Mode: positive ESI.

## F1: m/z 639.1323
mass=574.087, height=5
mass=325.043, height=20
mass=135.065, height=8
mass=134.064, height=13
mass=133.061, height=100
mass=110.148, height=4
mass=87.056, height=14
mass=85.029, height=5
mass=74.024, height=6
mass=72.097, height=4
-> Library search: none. Candidate ion formulas, none certain: C25H23ClF3N8O7+ 0.50; C34H17F2N8O4+ 0.50. If right, neutral C25H22ClF3N8O7, [M+H]+. If C25H23ClF3N8O7+: fragments: 574.087 C24H16ClF3N7O5+, 133.061 C4H9N2O3+, 87.056 C3H7N2O+, 85.029 C4H5O2+, 74.024 C2H4NO2+. Observed at 1.8 min.

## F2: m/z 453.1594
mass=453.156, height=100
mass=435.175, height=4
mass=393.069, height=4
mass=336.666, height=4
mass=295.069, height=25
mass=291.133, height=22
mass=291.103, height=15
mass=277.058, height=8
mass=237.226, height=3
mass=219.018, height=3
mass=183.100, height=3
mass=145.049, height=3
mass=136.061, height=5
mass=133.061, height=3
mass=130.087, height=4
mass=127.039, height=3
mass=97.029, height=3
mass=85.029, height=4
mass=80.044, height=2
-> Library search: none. Formula: undetermined. Small ions: 130.087 C6H12NO2+, 97.029 C5H5O2+, 85.029 C4H5O2+. Observed at 1.9 min.

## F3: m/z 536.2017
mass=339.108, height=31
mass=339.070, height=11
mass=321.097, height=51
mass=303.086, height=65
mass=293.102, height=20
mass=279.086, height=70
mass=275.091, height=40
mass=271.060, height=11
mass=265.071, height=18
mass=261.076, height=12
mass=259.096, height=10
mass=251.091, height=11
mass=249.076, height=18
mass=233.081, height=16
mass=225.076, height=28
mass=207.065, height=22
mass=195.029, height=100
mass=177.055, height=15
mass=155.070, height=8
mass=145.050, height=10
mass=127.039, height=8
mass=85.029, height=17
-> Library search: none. Formula: undetermined. Small ions: 155.070 C8H11O3+, 145.050 C6H9O4+, 85.029 C4H5O2+. Observed at 1.9 min.

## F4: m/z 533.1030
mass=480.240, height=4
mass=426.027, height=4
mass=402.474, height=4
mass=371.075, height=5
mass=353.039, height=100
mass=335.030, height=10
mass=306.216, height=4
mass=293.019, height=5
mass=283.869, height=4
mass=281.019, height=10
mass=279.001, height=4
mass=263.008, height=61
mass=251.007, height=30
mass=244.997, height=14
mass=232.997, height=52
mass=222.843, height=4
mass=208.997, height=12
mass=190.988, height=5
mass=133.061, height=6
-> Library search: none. Formula: undetermined. Precursor loses C6H12O6 to 353.039, C12H20O10 to 208.997. Observed at 2.0 min.

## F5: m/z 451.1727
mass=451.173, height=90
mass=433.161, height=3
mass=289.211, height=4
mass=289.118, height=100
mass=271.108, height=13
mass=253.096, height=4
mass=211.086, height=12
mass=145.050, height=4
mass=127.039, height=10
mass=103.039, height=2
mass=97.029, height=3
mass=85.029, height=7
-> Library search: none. Candidate ion formulas, none certain: C22H31N2O4S2+ 0.33; C21H27N2O9+ 0.21. Precursor loses C6H12O6 to 271.108. Small ions: 85.029 C4H5O2+. Observed at 2.0 min.

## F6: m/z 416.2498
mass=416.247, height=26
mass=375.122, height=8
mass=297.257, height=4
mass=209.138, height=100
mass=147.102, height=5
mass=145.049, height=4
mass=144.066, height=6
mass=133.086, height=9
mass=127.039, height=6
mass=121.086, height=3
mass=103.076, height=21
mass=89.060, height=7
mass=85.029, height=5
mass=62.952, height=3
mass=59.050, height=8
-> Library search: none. Candidate ion formulas, none certain: C17H38NO10+ 0.55. If right, neutral C17H34O10, [M+NH4]+. If C17H38NO10+: main product ions: 209.138 C9H21O5+, 147.102 C7H15O3+, 133.086 C6H13O3+, 103.076 C5H11O2+, 89.060 C4H9O2+, 85.029 C4H5O2+, 59.050 C3H7O+. Observed at 2.0 min.

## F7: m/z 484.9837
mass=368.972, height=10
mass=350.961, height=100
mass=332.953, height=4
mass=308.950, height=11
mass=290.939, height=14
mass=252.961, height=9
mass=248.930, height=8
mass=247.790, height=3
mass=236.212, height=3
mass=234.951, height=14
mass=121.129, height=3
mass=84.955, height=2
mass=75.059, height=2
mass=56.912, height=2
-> Reads as inorganic or metal-containing ion. Observed at 2.1 min.

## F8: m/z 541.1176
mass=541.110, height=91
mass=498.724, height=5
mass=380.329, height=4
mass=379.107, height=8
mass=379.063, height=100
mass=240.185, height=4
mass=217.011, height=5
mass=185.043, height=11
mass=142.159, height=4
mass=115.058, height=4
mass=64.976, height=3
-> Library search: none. Candidate ion formulas, none certain: C22H30NaO10S2+ 0.29. Observed at 2.7 min.

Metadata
Sample origin: Clusia rosea
Instrument: Orbitrap Fusion
Study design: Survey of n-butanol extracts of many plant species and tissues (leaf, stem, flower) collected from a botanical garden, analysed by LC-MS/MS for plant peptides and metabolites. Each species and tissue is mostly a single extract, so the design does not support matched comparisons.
Setting: botanical garden, adult live plants
Material: leaf
Dataset: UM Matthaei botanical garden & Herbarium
